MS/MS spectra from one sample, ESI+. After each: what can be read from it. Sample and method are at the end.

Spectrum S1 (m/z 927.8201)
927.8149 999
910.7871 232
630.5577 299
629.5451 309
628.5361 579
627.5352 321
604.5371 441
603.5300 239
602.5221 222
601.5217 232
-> Composition C59H108NO6+; not identified further. What was isolated is the M+1 isotope of that ion.

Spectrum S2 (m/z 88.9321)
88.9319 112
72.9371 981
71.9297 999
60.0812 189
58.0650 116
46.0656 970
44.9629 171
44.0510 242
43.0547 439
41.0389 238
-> Likely iron adduct ion: FeHO2+. (p = 0.97).

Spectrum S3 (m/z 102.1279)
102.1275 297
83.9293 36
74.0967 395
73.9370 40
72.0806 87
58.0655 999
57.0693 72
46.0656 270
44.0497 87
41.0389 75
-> [M+H]+ of C6H15N, probably Triethylamine, CCN(CC)CC. (p = 0.80).
Fragment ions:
  102.1275 = C6H16N+ (precursor)
  74.0967 = C4H12N+ (loss of C2H4)
  72.0806 = C4H10N+ (loss of C2H6)
  58.0655 = C3H8N+ (loss of C3H8)
  57.0693 = C4H9+ (loss of C2H7N)
  46.0656 = C2H8N+ (loss of C4H8)
  44.0497 = C2H6N+ (loss of C4H10)
  41.0389 = C3H5+ (loss of C3H11N)
Candidates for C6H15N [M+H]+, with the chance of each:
  Triethylamine, CCN(CC)CC 80%
  none of these 20%

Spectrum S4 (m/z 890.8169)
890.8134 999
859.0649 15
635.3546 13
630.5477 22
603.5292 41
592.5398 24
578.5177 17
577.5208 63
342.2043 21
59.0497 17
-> Ion C56H108NO6+, likely [M+NH4]+ of C56H104O6; structure open.

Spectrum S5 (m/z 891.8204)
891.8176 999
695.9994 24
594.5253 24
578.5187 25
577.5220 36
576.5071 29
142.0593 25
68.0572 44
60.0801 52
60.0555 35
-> Small ions: 60.0801 C3H10N+.

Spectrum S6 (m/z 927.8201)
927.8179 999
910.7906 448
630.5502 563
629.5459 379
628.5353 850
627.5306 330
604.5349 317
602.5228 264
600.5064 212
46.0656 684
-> Composition C59H108NO6+; not identified further. What was isolated is the M+1 isotope of that ion.

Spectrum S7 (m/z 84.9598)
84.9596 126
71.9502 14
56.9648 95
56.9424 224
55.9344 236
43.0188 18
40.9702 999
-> Reads as inorganic or metal-containing ion. (p = 0.80).

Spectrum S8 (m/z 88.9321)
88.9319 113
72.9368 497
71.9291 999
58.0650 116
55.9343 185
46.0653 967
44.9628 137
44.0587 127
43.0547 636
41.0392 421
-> Likely iron adduct ion: FeHO2+. (p = 0.97).

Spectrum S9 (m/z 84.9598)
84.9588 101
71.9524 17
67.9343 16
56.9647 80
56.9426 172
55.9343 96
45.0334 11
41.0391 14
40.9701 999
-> Reads as inorganic or metal-containing ion. (p = 0.80).

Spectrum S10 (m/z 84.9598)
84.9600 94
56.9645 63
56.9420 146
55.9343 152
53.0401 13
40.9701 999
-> Reads as inorganic or metal-containing ion. (p = 0.80).

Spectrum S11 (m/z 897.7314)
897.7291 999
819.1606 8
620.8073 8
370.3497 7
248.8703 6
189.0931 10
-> Composition C55H102KO6+; not identified further. Another ion of the same compound would help confirm this.

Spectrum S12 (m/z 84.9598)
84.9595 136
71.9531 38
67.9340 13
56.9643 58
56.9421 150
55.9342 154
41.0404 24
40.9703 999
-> Reads as inorganic or metal-containing ion. (p = 0.80).

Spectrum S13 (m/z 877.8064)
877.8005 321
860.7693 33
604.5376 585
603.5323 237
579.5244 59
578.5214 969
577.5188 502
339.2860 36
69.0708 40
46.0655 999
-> Composition C55H106NO6+; not identified further. What was isolated is the M+1 isotope of that ion. (p = 0.96).

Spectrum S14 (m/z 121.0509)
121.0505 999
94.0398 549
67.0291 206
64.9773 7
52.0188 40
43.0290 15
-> [M+H]+ of C5H4N4, probably Purine, c1ncc2nc[nH]c2n1. (p = 0.86).
Fragment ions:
  121.0505 = C5H5N4+ (precursor)
  94.0398 = C4H4N3+ (loss of HCN)
  67.0291 = C3H3N2+ (loss of C2H2N2)
  52.0188 = C3H2N+ (loss of C2H3N3)
Candidates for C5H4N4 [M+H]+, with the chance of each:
  Purine, c1ncc2nc[nH]c2n1 86%
  none of these 14%

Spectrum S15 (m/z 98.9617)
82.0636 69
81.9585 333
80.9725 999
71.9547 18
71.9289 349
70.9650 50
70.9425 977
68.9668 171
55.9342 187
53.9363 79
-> Reads as inorganic or metal-containing ion. (p = 0.80).

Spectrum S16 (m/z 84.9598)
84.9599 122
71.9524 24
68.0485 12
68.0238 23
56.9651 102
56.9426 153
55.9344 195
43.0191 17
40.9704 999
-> Reads as inorganic or metal-containing ion. (p = 0.80).

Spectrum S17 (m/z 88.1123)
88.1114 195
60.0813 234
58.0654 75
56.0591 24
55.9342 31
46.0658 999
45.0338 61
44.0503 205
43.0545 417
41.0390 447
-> Ion C5H14N+, likely [M+H]+ of C5H13N; structure open. Likely class: Organonitrogen compounds. (p = 0.89).
Fragment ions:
  88.1114 = C5H14N+ (precursor)
  60.0813 = C3H10N+ (loss of C2H4)
  58.0654 = C3H8N+ (loss of C2H6)
  46.0658 = C2H8N+ (loss of C3H6)
  44.0503 = C2H6N+ (loss of C3H8)
  43.0545 = C3H7+ (loss of C2H7N)
  41.0390 = C3H5+ (loss of C2H9N)
Candidates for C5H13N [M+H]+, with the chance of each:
  N-ethylpropan-1-amine, CCCNCC 16%
  N,N-dimethylpropan-1-amine, CCCN(C)C 8%
  N-ethylpropan-2-amine, CCNC(C)C 4%
  methanidyl-methyl-propan-2-ylazanium, [CH2-][NH+](C)C(C)C 3%
  none of these 69%

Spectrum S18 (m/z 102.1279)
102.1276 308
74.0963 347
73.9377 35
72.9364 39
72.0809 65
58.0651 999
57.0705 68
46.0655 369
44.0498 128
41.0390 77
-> [M+H]+ of C6H15N, probably Triethylamine, CCN(CC)CC. Likely class: Organonitrogen compounds. (p = 0.80).
Fragment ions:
  102.1276 = C6H16N+ (precursor)
  74.0963 = C4H12N+ (loss of C2H4)
  72.0809 = C4H10N+ (loss of C2H6)
  58.0651 = C3H8N+ (loss of C3H8)
  57.0705 = C4H9+ (loss of C2H7N)
  46.0655 = C2H8N+ (loss of C4H8)
  44.0498 = C2H6N+ (loss of C4H10)
  41.0390 = C3H5+ (loss of C3H11N)
Candidates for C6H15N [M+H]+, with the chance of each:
  Triethylamine, CCN(CC)CC 80%
  none of these 20%

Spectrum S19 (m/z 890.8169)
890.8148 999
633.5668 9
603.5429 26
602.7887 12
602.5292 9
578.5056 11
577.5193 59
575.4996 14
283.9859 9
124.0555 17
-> Tentative composition C56H108NO6+.

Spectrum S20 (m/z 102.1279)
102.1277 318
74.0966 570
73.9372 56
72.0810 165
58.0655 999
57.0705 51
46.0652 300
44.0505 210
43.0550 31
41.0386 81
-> [M+H]+ of C6H15N, probably Triethylamine, CCN(CC)CC. (p = 0.80).
Fragment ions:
  102.1277 = C6H16N+ (precursor)
  74.0966 = C4H12N+ (loss of C2H4)
  72.0810 = C4H10N+ (loss of C2H6)
  58.0655 = C3H8N+ (loss of C3H8)
  57.0705 = C4H9+ (loss of C2H7N)
  46.0652 = C2H8N+ (loss of C4H8)
  41.0386 = C3H5+ (loss of C3H11N)
Candidates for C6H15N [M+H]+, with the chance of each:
  Triethylamine, CCN(CC)CC 80%
  none of these 20%

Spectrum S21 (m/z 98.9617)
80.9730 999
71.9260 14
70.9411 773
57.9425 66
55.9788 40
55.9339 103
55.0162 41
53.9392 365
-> Reads as inorganic or metal-containing ion. (p = 0.80).

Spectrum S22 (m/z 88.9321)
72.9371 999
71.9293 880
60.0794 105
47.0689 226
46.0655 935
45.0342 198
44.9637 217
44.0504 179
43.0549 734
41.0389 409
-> Likely iron adduct ion: FeHO2+. (p = 0.97).

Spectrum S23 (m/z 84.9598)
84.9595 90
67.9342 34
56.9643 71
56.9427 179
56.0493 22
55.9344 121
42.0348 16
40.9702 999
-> Reads as inorganic or metal-containing ion. (p = 0.80).

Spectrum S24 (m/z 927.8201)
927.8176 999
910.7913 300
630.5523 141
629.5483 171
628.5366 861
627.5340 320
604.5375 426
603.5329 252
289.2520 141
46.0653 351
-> Composition C59H108NO6+; not identified further. What was isolated is the M+1 isotope of that ion.

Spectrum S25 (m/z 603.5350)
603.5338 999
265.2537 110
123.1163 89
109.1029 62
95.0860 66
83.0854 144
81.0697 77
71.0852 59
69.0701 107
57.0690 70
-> Tentative composition C39H71O4+. Likely class: Glycerolipids. (p = 0.76).
Fragment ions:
  603.5338 = C39H71O4+ (precursor)
  123.1163 = C9H15+
  95.0860 = C7H11+
  83.0854 = C6H11+
  81.0697 = C6H9+
  71.0852 = C5H11+
  69.0701 = C5H9+
  57.0690 = C4H9+

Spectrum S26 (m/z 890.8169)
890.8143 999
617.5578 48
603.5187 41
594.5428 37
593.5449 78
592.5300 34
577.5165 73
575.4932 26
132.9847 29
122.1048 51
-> Tentative composition C56H108NO6+.

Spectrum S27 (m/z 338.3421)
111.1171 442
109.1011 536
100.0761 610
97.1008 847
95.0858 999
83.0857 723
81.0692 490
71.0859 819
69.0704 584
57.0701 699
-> Tentatively the lipid FA 22:1 amide (C22H43NO, [M+H]+). (p = 0.56).
Fragment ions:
  111.1171 = C8H15+
  109.1011 = C8H13+
  100.0761 = C5H10NO+
  97.1008 = C7H13+
  95.0858 = C7H11+
  83.0857 = C6H11+
  81.0692 = C6H9+
  71.0859 = C5H11+
  69.0704 = C5H9+
  57.0701 = C4H9+

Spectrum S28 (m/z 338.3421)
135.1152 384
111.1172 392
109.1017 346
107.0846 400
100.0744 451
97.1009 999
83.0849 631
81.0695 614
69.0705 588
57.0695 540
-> Tentatively the lipid FA 22:1 amide (C22H43NO, [M+H]+). (p = 0.57).
Fragment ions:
  111.1172 = C8H15+
  109.1017 = C8H13+
  107.0846 = C8H11+
  97.1009 = C7H13+
  83.0849 = C6H11+
  81.0695 = C6H9+
  69.0705 = C5H9+
  57.0695 = C4H9+

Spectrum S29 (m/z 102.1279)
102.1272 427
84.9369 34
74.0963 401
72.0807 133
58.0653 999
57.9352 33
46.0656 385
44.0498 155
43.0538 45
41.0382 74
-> [M+H]+ of C6H15N, probably Triethylamine, CCN(CC)CC. (p = 0.80).
Fragment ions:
  102.1272 = C6H16N+ (precursor)
  74.0963 = C4H12N+ (loss of C2H4)
  72.0807 = C4H10N+ (loss of C2H6)
  58.0653 = C3H8N+ (loss of C3H8)
  46.0656 = C2H8N+ (loss of C4H8)
  44.0498 = C2H6N+ (loss of C4H10)
  43.0538 = C3H7+ (loss of C3H9N)
  41.0382 = C3H5+ (loss of C3H11N)
Candidates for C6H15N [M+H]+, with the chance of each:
  Triethylamine, CCN(CC)CC 80%
  none of these 20%

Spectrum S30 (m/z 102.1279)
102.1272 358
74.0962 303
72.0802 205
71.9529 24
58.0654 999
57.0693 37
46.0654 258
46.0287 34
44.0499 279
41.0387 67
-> [M+H]+ of C6H15N, probably Triethylamine, CCN(CC)CC. (p = 0.80).
Fragment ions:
  102.1272 = C6H16N+ (precursor)
  74.0962 = C4H12N+ (loss of C2H4)
  72.0802 = C4H10N+ (loss of C2H6)
  58.0654 = C3H8N+ (loss of C3H8)
  46.0654 = C2H8N+ (loss of C4H8)
  44.0499 = C2H6N+ (loss of C4H10)
  41.0387 = C3H5+ (loss of C3H11N)
Candidates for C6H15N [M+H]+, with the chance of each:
  Triethylamine, CCN(CC)CC 80%
  none of these 20%

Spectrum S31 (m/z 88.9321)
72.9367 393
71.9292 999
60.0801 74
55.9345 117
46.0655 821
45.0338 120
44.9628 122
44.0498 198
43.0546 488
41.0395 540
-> Likely iron adduct ion: FeHO2+. (p = 0.97).

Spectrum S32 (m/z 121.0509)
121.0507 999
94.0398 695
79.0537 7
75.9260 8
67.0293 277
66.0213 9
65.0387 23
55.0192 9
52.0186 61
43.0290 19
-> [M+H]+ of C5H4N4, probably Purine, c1ncc2nc[nH]c2n1. (p = 0.86).
Fragment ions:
  121.0507 = C5H5N4+ (precursor)
  94.0398 = C4H4N3+ (loss of HCN)
  67.0293 = C3H3N2+ (loss of C2H2N2)
  52.0186 = C3H2N+ (loss of C2H3N3)
Candidates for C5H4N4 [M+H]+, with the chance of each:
  Purine, c1ncc2nc[nH]c2n1 86%
  none of these 14%

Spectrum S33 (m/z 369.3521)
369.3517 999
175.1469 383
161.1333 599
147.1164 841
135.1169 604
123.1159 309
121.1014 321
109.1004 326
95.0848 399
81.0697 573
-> [M+H-2H2O]+ of C27H48O2; a weak lead is 5-beta-cholestan-3-beta,6-beta-diol, CC(C)CCCC(C)C1CCC2C3CC(O)C4CC(O)CCC4(C)C3CCC12C or something close to it. (p = 0.67).
Fragment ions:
  369.3517 = C27H45+ (precursor)
  175.1469 = C13H19+
  147.1164 = C11H15+
  135.1169 = C10H15+
  123.1159 = C9H15+
  121.1014 = C9H13+
  109.1004 = C8H13+
  95.0848 = C7H11+
  81.0697 = C6H9+
Candidates, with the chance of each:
  Cholesterol, CC(C)CCCC(C)C1CCC2C3CC=C4CC(O)CCC4(C)C3CCC12C as [M+H-H2O]+ 30%
  5-beta-cholestan-3-beta,6-beta-diol, CC(C)CCCC(C)C1CCC2C3CC(O)C4CC(O)CCC4(C)C3CCC12C as [M+H-2H2O]+ 5%
  none of these 65%

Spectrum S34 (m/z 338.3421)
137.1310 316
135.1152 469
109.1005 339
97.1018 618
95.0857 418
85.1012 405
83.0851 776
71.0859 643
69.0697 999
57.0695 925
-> Likely the lipid FA 22:1 amide (C22H43NO, [M+H]+). (p = 0.90).
Fragment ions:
  109.1005 = C8H13+
  97.1018 = C7H13+
  95.0857 = C7H11+
  85.1012 = C6H13+
  83.0851 = C6H11+
  71.0859 = C5H11+
  69.0697 = C5H9+
  57.0695 = C4H9+

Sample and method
Source: Homo sapiens
MS platform: 6545 Q-TOF LC/MS
Sample: dose: 10 uL injection
Study: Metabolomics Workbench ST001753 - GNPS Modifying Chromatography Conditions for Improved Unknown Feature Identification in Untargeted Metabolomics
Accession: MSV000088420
